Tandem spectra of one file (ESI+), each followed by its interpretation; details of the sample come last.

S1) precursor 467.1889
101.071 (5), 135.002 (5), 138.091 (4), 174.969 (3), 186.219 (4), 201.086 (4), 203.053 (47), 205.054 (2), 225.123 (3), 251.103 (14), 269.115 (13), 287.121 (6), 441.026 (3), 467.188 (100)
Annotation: Tentative composition C21H32NaO10+. This scan alone may not settle the call. Eluted at 0.9 min.
Assigned peaks: 467.188 C21H32NaO10+ (precursor); 269.115 C15H18NaO3+; 225.123 C14H18NaO+; 203.053 C6H12NaO6+

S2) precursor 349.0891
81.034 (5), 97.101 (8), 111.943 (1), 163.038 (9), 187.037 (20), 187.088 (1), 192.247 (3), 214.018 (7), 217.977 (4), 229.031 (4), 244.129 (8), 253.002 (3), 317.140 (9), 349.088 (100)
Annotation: Tentative composition C15H18NaO8+. Eluted at 0.9 min.
Ranked candidates for C15H18O8 [M+Na]+: Coumaroyl Hexoside, O=C(C=Cc1ccc(O)cc1)OC1OC(CO)C(O)C(O)C1O, p=0.13; O=C(C=Cc1ccccc1O)OC1OC(CO)C(O)C(O)C1O, p=0.06; none of these, p=0.81
Assigned peaks: 349.088 C15H18NaO8+ (precursor); 229.031 C7H10NaO7+; 187.037 C9H8NaO3+; 163.038 C9H7O3+; 97.101 C7H13+; 81.034 C5H5O+

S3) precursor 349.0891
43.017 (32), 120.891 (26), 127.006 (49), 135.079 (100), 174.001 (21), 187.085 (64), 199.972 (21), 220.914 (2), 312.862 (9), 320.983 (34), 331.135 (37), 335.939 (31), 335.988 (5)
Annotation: Tentative composition C15H18NaO8+. This scan alone may not settle the call. Much of the strong signal is not assigned to this ion. Eluted at 0.9 min.

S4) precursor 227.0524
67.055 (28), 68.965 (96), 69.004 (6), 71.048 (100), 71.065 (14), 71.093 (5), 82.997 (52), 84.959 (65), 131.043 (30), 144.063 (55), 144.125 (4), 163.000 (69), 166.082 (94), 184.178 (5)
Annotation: Tentative composition C8H12NaO6+. This scan alone may not settle the call. Eluted at 0.9 min.

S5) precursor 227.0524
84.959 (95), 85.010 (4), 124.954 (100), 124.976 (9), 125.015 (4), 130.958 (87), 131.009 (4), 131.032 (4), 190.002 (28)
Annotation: Tentative composition C8H12NaO6+. This scan alone may not settle the call. Much of the strong signal is not assigned to this ion. Eluted at 0.9 min.

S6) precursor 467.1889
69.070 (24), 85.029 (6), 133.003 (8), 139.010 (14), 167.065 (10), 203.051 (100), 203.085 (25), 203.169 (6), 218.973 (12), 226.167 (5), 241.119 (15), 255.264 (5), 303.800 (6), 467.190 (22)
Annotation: Tentative composition C21H32NaO10+. This scan alone may not settle the call. Eluted at 0.9 min.
Assigned peaks: 467.190 C21H32NaO10+ (precursor); 241.119 C14H18NaO2+; 218.973 C4H4NaO9+; 203.085 C16H11+; 203.051 C6H12NaO6+; 85.029 C4H5O2+; 69.070 C5H9+

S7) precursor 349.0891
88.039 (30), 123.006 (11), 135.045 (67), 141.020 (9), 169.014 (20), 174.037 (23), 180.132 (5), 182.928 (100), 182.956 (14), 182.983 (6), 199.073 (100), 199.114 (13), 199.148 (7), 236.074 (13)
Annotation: Tentative composition C15H18NaO8+. This scan alone may not settle the call. Eluted at 1.0 min.

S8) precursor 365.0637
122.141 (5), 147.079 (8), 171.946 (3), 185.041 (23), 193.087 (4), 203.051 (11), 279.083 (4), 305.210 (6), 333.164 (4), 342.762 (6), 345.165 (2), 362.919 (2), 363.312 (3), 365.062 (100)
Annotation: The ion is C15H18KO8+. Another ion of the same compound would help confirm this. Eluted at 1.0 min.

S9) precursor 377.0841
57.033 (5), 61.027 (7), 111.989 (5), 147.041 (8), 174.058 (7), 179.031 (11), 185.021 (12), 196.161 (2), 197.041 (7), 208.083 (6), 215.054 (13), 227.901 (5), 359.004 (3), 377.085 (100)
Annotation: [M+Na]+ of C16H18O9; a weak lead is Chlorogenic Acid, O=C(C=Cc1ccc(O)c(O)c1)OC1CC(O)(C(=O)O)CC(O)C1O or something close to it. Eluted at 1.1 min.
Ranked candidates for C16H18O9 [M+Na]+: Chlorogenic Acid, O=C(C=Cc1ccc(O)c(O)c1)OC1CC(O)(C(=O)O)CC(O)C1O, p=0.19; none of these, p=0.81
Assigned peaks: 377.085 C16H18NaO9+ (precursor); 215.054 C9H11O6+; 197.041 C7H10NaO5+; 185.021 C9H6NaO3+; 179.031 C7H8NaO4+; 147.041 C7H8NaO2+; 61.027 C2H5O2+; 57.033 C3H5O+

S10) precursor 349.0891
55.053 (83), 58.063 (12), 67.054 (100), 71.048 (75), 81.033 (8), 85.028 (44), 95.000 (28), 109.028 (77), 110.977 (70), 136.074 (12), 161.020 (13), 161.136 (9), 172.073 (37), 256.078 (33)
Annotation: Ion C15H18NaO8+, likely [M+Na]+ of C15H18O8; structure open. This scan alone may not settle the call. Eluted at 1.1 min.
Ranked candidates for C15H18O8 [M+Na]+: O=C(O)C=Cc1ccccc1OC1OC(CO)C(O)C(O)C1O, p=0.29; O=C(C=Cc1ccccc1O)OC1OC(CO)C(O)C(O)C1O, p=0.03; O=CC=Cc1ccc(O)c(OC2OC(CO)C(O)C(O)C2O)c1, p=0.03; none of these, p=0.65
Assigned peaks: 161.020 C7H6NaO3+; 109.028 C6H5O2+; 85.028 C4H5O2+; 81.033 C5H5O+; 71.048 C4H7O+; 67.054 C5H7+; 55.053 C4H7+

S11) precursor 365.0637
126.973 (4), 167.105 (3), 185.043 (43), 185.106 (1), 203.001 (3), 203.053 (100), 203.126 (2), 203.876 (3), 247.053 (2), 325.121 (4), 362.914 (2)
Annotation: Ion C15H18KO8+, likely [M+K]+ of C15H18O8; structure open. Class: Organooxygen compounds. Another ion of the same compound would help confirm this. Eluted at 1.1 min.
Assigned peaks: 203.053 C8H11O6+; 185.043 C8H9O5+

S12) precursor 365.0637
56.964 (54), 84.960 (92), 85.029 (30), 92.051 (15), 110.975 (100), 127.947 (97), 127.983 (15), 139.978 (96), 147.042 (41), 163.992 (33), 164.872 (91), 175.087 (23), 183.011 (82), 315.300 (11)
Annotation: The ion is C15H18KO8+. Another ion of the same compound would help confirm this. Much of the strong signal is not assigned to this ion. Eluted at 1.1 min.

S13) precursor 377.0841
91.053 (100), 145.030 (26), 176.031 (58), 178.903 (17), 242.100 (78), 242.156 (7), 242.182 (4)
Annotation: [M+Na]+ of C16H18O9; a weak lead is Chlorogenic Acid, O=C(C=Cc1ccc(O)c(O)c1)OC1CC(O)(C(=O)O)CC(O)C1O or something close to it. This scan alone may not settle the call. Eluted at 1.1 min.
Ranked candidates for C16H18O9 [M+Na]+: Chlorogenic Acid, O=C(C=Cc1ccc(O)c(O)c1)OC1CC(O)(C(=O)O)CC(O)C1O, p=0.14; O=C(C=Cc1ccc(O)c(O)c1)OC1CC(O)CC(O)(C(=O)O)C1O, p=0.05; O=C(C=Cc1ccc(O)c(O)c1)OC1CC(O)C(C(=O)O)C(O)C1O, p=0.03; O=C(C=Cc1ccc(O)c(O)c1)OC1CC(O)C(O)C(C(=O)O)C1O, p=0.03; O=C(C=Cc1ccc(O)c(O)c1)OC1CC(O)C(O)CC1(O)C(=O)O, p=0.03; none of these, p=0.72

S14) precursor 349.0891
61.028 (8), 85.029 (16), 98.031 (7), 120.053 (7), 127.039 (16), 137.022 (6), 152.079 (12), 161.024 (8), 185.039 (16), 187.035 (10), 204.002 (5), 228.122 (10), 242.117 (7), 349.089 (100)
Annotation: Ion C15H18NaO8+, likely [M+Na]+ of C15H18O8; structure open. Eluted at 1.1 min.
Ranked candidates for C15H18O8 [M+Na]+: O=C(O)C=Cc1ccc(OC2OC(CO)C(O)C(O)C2O)cc1, p=0.20; Coumaroyl Hexoside, O=C(C=Cc1ccc(O)cc1)OC1OC(CO)C(O)C(O)C1O, p=0.09; O=C(C=C(O)c1ccccc1)OC1OC(CO)C(O)C(O)C1O, p=0.04; none of these, p=0.67
Assigned peaks: 349.089 C15H18NaO8+ (precursor); 204.002 C8H5NaO5+•; 187.035 C9H8NaO3+; 137.022 C7H5O3+; 127.039 C6H7O3+; 85.029 C4H5O2+; 61.028 C2H5O2+

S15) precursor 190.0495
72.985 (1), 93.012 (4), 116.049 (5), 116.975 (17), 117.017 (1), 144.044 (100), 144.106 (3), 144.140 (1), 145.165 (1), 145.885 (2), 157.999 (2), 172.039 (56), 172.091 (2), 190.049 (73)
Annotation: Likely Kynurenic acid, O=C(O)c1cc(=O)c2ccccc2[nH]1 (C10H7NO3, [M+H]+). Eluted at 1.1 min.
Ranked candidates for C10H7NO3 [M+H]+: Kynurenic acid, O=C(O)c1cc(=O)c2ccccc2[nH]1, p=0.77; 8-hydroxy-2-quinolinecarboxylic acid, O=C(O)c1ccc2cccc(O)c2n1, p=0.04; none of these, p=0.19
Assigned peaks: 190.049 C10H8NO3+ (precursor); 172.039 C10H6NO2+ loss of H2O; 144.044 C9H6NO+ loss of CH2O2; 116.049 C8H6N+ loss of C2H2O3

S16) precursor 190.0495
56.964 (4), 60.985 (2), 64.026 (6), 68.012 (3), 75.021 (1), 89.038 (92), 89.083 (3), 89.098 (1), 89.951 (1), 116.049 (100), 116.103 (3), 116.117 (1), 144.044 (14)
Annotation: Likely Kynurenic acid, O=C(O)c1cc(=O)c2ccccc2[nH]1 (C10H7NO3, [M+H]+). Class: Quinolines and derivatives. Eluted at 1.1 min.
Ranked candidates for C10H7NO3 [M+H]+: Kynurenic acid, O=C(O)c1cc(=O)c2ccccc2[nH]1, p=0.86; none of these, p=0.14
Assigned peaks: 144.044 C9H6NO+ loss of CH2O2; 116.049 C8H6N+ loss of C2H2O3; 89.038 C7H5+

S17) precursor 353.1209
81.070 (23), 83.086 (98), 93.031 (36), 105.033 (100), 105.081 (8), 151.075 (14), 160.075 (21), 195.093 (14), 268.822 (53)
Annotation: By mass alone: 83.086 C6H11+, 81.070 C6H9+. Eluted at 1.1 min.

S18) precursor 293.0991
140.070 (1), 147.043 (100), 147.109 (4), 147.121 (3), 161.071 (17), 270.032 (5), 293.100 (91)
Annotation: Candidate ion formulas, none certain: C11H21N2O3S2+ (73% of fragment height). Eluted at 1.2 min.

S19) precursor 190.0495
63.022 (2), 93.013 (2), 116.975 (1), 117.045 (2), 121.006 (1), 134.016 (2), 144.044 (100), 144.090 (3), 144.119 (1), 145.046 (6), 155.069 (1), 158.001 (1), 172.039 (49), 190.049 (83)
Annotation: Likely Kynurenic acid, O=C(O)c1cc(=O)c2ccccc2[nH]1 (C10H7NO3, [M+H]+). Eluted at 1.2 min.
Ranked candidates for C10H7NO3 [M+H]+: Kynurenic acid, O=C(O)c1cc(=O)c2ccccc2[nH]1, p=0.78; 8-hydroxy-2-quinolinecarboxylic acid, O=C(O)c1ccc2cccc(O)c2n1, p=0.04; none of these, p=0.18
Assigned peaks: 190.049 C10H8NO3+ (precursor); 172.039 C10H6NO2+ loss of H2O; 144.044 C9H6NO+ loss of CH2O2

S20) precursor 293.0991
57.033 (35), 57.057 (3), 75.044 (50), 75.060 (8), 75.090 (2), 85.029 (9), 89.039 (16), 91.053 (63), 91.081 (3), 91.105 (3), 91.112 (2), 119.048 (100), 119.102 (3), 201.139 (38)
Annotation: By mass alone: 89.039 C7H5+, 85.029 C4H5O2+, 75.044 C3H7O2+, 57.033 C3H5O+. Candidate ion formulas, none certain: C13H18NaO6+ (63% of fragment height). Eluted at 1.2 min.

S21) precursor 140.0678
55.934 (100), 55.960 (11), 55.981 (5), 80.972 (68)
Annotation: Tentative composition C3H6N7+. Much of the strong signal is not assigned to this ion. Eluted at 1.3 min.

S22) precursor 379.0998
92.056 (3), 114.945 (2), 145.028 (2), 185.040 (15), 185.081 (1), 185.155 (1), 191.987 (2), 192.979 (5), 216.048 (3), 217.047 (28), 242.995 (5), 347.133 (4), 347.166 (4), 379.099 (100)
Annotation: The ion is C16H20NaO9+. Eluted at 1.3 min.

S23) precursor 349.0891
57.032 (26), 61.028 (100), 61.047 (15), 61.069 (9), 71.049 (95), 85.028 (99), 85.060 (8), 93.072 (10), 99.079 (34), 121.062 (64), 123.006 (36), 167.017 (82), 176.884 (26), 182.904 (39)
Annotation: Ion C15H18NaO8+, likely [M+Na]+ of C15H18O8; structure open. This scan alone may not settle the call. Eluted at 1.3 min.
Ranked candidates for C15H18O8 [M+Na]+: O=C(O)C=Cc1ccccc1OC1OC(CO)C(O)C(O)C1O, p=0.09; Coumaroyl Hexoside, O=C(C=Cc1ccc(O)cc1)OC1OC(CO)C(O)C(O)C1O, p=0.04; none of these, p=0.87
Assigned peaks: 167.017 C4H7O7+; 123.006 C4H4NaO3+; 121.062 C6H10NaO+; 99.079 C6H11O+; 85.028 C4H5O2+; 71.049 C4H7O+; 61.028 C2H5O2+

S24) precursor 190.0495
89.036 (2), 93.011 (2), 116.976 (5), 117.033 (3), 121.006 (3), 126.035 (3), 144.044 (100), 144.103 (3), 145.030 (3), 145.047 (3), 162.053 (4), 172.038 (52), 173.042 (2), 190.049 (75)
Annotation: Ion C10H8NO3+, likely [M+H]+ of C10H7NO3; structure open. This scan alone may not settle the call. Eluted at 1.3 min.
Ranked candidates for C10H7NO3 [M+H]+: Kynurenic acid, O=C(O)c1cc(=O)c2ccccc2[nH]1, p=0.31; none of these, p=0.69
Assigned peaks: 190.049 C10H8NO3+ (precursor); 172.038 C10H6NO2+ loss of H2O; 144.044 C9H6NO+ loss of CH2O2

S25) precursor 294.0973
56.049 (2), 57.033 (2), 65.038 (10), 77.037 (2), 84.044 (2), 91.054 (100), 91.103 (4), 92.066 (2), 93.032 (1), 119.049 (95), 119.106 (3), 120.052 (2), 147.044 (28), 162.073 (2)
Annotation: Tentative composition C14H16NO6+. Eluted at 1.3 min.
Assigned peaks: 147.044 C9H7O2+; 119.049 C8H7O+; 91.054 C7H7+; 65.038 C5H5+

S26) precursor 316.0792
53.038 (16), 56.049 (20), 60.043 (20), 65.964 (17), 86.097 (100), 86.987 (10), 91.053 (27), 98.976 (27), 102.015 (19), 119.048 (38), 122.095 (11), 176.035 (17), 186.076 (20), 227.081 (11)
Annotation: Tentative composition C14H15NNaO6+. Another ion of the same compound would help confirm this. Eluted at 1.3 min.

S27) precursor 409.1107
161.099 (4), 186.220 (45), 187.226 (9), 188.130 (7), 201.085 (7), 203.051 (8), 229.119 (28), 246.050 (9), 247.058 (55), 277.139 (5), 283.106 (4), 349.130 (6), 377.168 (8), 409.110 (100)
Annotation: Ion C17H22NaO10+, likely [M+Na]+ of C17H22O10; structure open. Eluted at 1.3 min.
Ranked candidates for C17H22O10 [M+Na]+: Sinapic acid O-glucoside, COc1cc(C=CC(=O)O)cc(OC)c1OC1OC(CO)C(O)C(O)C1O, p=0.08; COC(=O)C1=COC(OC2OC(CO)C(O)C(O)C2O)C2C(CO)=CC=C12, p=0.04; none of these, p=0.88
Assigned peaks: 409.110 C17H22NaO10+ (precursor); 277.139 C14H22NaO4+; 247.058 C11H12NaO5+; 246.050 C11H11NaO5+•; 229.119 C13H18NaO2+; 203.051 C6H12NaO6+

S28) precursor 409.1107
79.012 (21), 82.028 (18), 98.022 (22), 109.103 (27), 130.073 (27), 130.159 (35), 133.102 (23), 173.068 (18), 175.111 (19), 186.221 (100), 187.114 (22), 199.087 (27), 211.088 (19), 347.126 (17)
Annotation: Tentative composition C17H22NaO10+. This scan alone may not settle the call. Much of the strong signal is not assigned to this ion. Eluted at 1.3 min.

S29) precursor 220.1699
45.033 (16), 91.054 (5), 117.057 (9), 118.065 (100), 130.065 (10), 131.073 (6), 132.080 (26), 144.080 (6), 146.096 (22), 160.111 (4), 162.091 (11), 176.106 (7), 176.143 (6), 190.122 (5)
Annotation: Ion C14H22NO+, likely [M+H]+ of C14H21NO; structure open. Eluted at 1.4 min.
Assigned peaks: 190.122 C12H16NO+ loss of C2H6; 176.143 C12H18N+ loss of C2H4O; 176.106 C11H14NO+ loss of C3H8; 162.091 C10H12NO+ loss of C4H10; 146.096 C10H12N+ loss of C4H10O; 132.080 C9H10N+ loss of C5H12O; 118.065 C8H8N+; 91.054 C7H7+; 45.033 C2H5O+

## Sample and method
Source: Thapsia garganica
Preparation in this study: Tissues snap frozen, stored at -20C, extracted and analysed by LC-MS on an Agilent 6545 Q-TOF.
Project: Thapsia Chemical Defense
Accession: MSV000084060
